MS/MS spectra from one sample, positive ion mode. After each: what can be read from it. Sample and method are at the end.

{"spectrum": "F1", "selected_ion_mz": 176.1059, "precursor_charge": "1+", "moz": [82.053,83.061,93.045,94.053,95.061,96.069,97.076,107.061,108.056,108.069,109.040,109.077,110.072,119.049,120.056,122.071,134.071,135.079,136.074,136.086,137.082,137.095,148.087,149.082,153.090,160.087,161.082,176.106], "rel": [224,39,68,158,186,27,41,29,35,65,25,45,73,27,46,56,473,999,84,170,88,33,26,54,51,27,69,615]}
Tentative composition C11H14NO+. This spectrum alone may not be enough to confirm it. It comes off at 443 s.

{"spectrum": "F2", "selected_ion_mz": 853.7291, "precursor_charge": "1+", "moz": [81.032,81.071,83.086,87.045,89.061,95.086,97.066,97.102,99.081,101.060,101.097,108.087,109.103,115.076,117.091,121.103,131.071,135.118,143.119,157.124,175.133,233.174,309.285,311.297,447.353,549.494,571.480,853.724], "rel": [59,115,130,259,59,137,96,35,143,210,67,33,82,275,502,74,65,32,31,78,163,106,76,53,58,57,59,999], "assignment": ["C3H6NaO+","C6H9+","C6H11+","C4H7O2+","","C7H11+","","C7H13+","C6H11O+","C5H9O2+","","","","C6H11O2+","C6H13O2+","","C6H11O3+","","","","C9H19O3+","C12H25O4+","","","","","","C53H98NaO6+ precursor"]}
Tentative composition C53H98NaO6+. It comes off at 440 s.

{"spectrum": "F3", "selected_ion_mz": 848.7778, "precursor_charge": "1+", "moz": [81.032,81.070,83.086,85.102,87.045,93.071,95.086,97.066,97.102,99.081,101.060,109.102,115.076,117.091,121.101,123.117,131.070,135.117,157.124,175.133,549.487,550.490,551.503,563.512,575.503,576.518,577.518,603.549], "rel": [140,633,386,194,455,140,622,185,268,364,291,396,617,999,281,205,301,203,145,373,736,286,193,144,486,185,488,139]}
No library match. No confident formula. By mass alone: 135.117 C10H15+, 131.070 C6H11O3+, 123.117 C9H15+, 121.101 C9H13+, 117.091 C6H13O2+, 115.076 C6H11O2+, 109.102 C8H13+, 101.060 C5H9O2+, 99.081 C6H11O+, 97.102 C7H13+, 95.086 C7H11+, 87.045 C4H7O2+, 85.102 C6H13+, 83.086 C6H11+, 81.070 C6H9+. It comes off at 443 s.

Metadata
Species: Homo sapiens
Mass spectrometer: Q Exactive
Study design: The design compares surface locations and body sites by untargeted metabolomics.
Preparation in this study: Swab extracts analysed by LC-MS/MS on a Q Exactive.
This injection: area: left; material: skin swab
Study: MS Human habitat Group 3
Tags: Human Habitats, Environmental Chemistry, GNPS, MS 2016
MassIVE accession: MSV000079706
